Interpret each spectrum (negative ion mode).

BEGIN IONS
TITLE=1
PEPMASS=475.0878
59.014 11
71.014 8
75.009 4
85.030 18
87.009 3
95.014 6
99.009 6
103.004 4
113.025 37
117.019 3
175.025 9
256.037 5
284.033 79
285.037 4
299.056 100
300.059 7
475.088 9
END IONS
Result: Tentatively COc1ccc(-c2cc(=O)c3c(O)cc(O)cc3o2)cc1OC1OC(C(=O)O)C(O)C(O)C1O or a related isomer (C22H20O12, [M-H]-). Likely class: Flavonoids. Confidence 0.51. Collision energy 27.5.
Peak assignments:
475.088 C22H19O12- (precursor)
299.056 C16H11O6- (loss of C6H8O6)
284.033 C15H8O6-•
175.025 C6H7O6-
113.025 C5H5O3-
99.009 C4H3O3-
95.014 C5H3O2-
85.030 C4H5O2-
75.009 C2H3O3-
71.014 C3H3O2-
59.014 C2H3O2-

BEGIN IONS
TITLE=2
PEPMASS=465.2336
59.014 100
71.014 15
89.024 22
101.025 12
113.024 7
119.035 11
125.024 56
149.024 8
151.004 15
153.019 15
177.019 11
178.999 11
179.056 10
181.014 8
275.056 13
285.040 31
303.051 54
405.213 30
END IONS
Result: Likely formula C19H34O9 ([M+CH3COO]-, ion C21H37O11-). Confidence 0.83. Collision energy 27.5.
Peak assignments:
405.213 C19H33O9- (loss of C2H4O2)
181.014 C8H5O5-
179.056 C6H11O6-
177.019 C9H5O4-
153.019 C7H5O4-
149.024 C8H5O3-
125.024 C6H5O3-
119.035 C4H7O4-
113.024 C5H5O3-
101.025 C4H5O3-
89.024 C3H5O3-
71.014 C3H3O2-
59.014 C2H3O2-

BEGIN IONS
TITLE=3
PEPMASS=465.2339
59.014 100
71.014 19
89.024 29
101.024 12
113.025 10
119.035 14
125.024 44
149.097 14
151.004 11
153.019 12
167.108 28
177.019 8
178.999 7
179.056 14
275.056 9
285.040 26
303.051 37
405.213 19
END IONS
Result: Likely formula C19H34O9 ([M+CH3COO]-, ion C21H37O11-). Confidence 0.82. Collision energy 27.5.
Peak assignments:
405.213 C19H33O9- (loss of C2H4O2)
179.056 C6H11O6-
177.019 C9H5O4-
167.108 C10H15O2-
153.019 C7H5O4-
149.097 C10H13O-
125.024 C6H5O3-
119.035 C4H7O4-
113.025 C5H5O3-
101.024 C4H5O3-
89.024 C3H5O3-
71.014 C3H3O2-
59.014 C2H3O2-

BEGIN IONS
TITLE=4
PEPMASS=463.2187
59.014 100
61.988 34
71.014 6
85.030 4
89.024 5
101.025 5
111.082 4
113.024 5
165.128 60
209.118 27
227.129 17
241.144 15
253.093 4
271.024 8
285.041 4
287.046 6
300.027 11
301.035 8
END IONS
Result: Tentative composition C21H35O11-. Confidence 0.63. Collision energy 27.5.
Peak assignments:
253.093 C9H17O8-
241.144 C13H21O4-
227.129 C12H19O4-
209.118 C12H17O3-
165.128 C11H17O-
113.024 C5H5O3-
111.082 C7H11O-
101.025 C4H5O3-
89.024 C3H5O3-
71.014 C3H3O2-
59.014 C2H3O2-

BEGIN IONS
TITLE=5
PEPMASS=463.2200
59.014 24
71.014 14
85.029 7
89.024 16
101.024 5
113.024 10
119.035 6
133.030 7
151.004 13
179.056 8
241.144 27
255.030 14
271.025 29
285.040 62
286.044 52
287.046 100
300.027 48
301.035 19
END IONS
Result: Small ions: 113.024 C5H5O3-, 101.024 C4H5O3-, 89.024 C3H5O3-, 85.029 C4H5O2-, 71.014 C3H3O2-, 59.014 C2H3O2-. No formula scored well. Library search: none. Collision energy 27.5.

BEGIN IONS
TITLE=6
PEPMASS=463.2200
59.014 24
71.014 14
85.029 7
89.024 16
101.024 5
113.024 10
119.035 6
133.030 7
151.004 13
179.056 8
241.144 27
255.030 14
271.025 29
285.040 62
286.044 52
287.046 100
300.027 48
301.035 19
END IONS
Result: Small ions: 113.024 C5H5O3-, 101.024 C4H5O3-, 89.024 C3H5O3-, 85.029 C4H5O2-, 71.014 C3H3O2-, 59.014 C2H3O2-. No formula scored well. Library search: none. Collision energy 27.5.

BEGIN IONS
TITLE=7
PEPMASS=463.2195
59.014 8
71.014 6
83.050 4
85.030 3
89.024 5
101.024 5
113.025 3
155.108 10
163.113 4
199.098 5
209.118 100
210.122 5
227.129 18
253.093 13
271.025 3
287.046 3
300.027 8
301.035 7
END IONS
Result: Ranked ion formulas (unconfirmed): C21H35O11- (77% of fragment height); C22H31N4O7- (80% of fragment height). Under C21H35O11-: peaks explained: 253.093 C9H17O8-, 227.129 C12H19O4-, 209.118 C12H17O3-, 199.098 C10H15O4-, 155.108 C9H15O2-, 101.024 C4H5O3-, 89.024 C3H5O3-, 83.050 C5H7O-, 71.014 C3H3O2-, 59.014 C2H3O2-. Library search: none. Collision energy 27.5.

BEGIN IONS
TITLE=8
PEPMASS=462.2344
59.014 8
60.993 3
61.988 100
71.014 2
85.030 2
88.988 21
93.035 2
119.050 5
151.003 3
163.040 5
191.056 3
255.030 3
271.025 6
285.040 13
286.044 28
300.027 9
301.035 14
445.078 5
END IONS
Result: Ranked ion formulas (unconfirmed): C21H36NO10- (53% of fragment height). Under C21H36NO10-: fragment formulas: 163.040 C9H7O3-, 119.050 C8H7O-, 88.988 C2HO4-, 59.014 C2H3O2-. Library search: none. Collision energy 27.5.

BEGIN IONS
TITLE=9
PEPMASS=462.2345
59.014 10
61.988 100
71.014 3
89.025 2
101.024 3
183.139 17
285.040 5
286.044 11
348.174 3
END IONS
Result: Ranked ion formulas (unconfirmed): C21H36NO10- (77% of fragment height). Under C21H36NO10-: main product ions: 183.139 C11H19O2-, 59.014 C2H3O2-. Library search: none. Collision energy 27.5.

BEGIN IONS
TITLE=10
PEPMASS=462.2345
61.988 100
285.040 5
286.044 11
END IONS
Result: Ranked ion formulas (unconfirmed): C21H36NO10- (59% of fragment height). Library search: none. Collision energy 27.5.

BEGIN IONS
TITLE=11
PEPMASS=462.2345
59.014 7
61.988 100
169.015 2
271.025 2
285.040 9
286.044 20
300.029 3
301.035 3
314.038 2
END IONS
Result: Small ions: 59.014 C2H3O2-. Ranked ion formulas (unconfirmed): C21H36NO10- (52% of fragment height). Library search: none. Collision energy 27.5.

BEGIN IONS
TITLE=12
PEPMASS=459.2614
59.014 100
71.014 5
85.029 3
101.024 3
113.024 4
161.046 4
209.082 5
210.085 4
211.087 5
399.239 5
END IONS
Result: Likely formula C23H40O9 ([M-H]-, ion C23H39O9-). Confidence 0.74. Collision energy 27.5.
Peak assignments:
399.239 C21H35O7- (loss of C2H4O2)
209.082 C11H13O4-
161.046 C6H9O5-
71.014 C3H3O2-
59.014 C2H3O2-

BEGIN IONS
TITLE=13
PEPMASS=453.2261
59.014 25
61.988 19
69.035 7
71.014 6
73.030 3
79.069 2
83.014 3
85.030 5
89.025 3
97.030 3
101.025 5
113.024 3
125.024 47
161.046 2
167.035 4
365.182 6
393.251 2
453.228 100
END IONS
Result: Small ions: 161.046 C6H9O5-, 125.024 C6H5O3-, 113.024 C5H5O3-, 101.025 C4H5O3-, 97.030 C5H5O2-, 89.025 C3H5O3-, 85.030 C4H5O2-, 83.014 C4H3O2-, 73.030 C3H5O2-, 71.014 C3H3O2-, 69.035 C4H5O-, 59.014 C2H3O2-. No formula scored well. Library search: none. Collision energy 27.5.

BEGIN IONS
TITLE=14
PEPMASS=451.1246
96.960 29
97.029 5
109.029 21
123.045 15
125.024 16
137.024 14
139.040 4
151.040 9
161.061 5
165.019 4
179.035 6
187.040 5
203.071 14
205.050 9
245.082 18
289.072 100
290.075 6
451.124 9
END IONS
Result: Tentatively Catechin 7-O-glucopyranoside, OCC1OC(Oc2cc(O)c3c(c2)OC(c2ccc(O)c(O)c2)C(O)C3)C(O)C(O)C1O or a related isomer (C21H24O11, [M-H]-). Likely class: Flavonoids. Confidence 0.52. Collision energy 27.5.
Peak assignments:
451.124 C21H23O11- (precursor)
289.072 C15H13O6- (loss of C6H10O5)
245.082 C14H13O4-
205.050 C11H9O4-
203.071 C12H11O3-
187.040 C11H7O3-
179.035 C9H7O4-
165.019 C8H5O4-
161.061 C10H9O2-
151.040 C8H7O3-
137.024 C7H5O3-
125.024 C6H5O3-
123.045 C7H7O2-
109.029 C6H5O2-
97.029 C5H5O2-
Structure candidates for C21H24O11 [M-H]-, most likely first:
Catechin 7-O-glucopyranoside, OCC1OC(Oc2cc(O)c3c(c2)OC(c2ccc(O)c(O)c2)C(O)C3)C(O)C(O)C1O (0.38)
Catechin-5-O-glucoside, OCC1OC(Oc2cc(O)cc3c2CC(O)C(c2ccc(O)c(O)c2)O3)C(O)C(O)C1O (0.14)
something else (0.48)

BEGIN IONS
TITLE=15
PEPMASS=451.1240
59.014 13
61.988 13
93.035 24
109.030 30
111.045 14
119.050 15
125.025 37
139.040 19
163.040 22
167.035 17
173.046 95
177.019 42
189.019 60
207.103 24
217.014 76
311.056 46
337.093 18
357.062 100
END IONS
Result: Tentative composition C21H23O11-. Confidence 0.60. Collision energy 27.5.
Peak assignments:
357.062 C18H13O8- (loss of C3H10O3)
337.093 C16H17O8- (loss of C5H6O3)
207.103 C12H15O3-
177.019 C9H5O4-
173.046 C7H9O5-
167.035 C8H7O4-
163.040 C9H7O3-
139.040 C7H7O3-
125.025 C6H5O3-
119.050 C8H7O-
111.045 C6H7O2-
109.030 C6H5O2-
93.035 C6H5O-
59.014 C2H3O2-

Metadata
Species named by the depositors: Biancaea decapetala
MS platform: Q Exactive
Data set: Reference metabolome of Biancaea decapetala, several tissues, redundant spectra removed
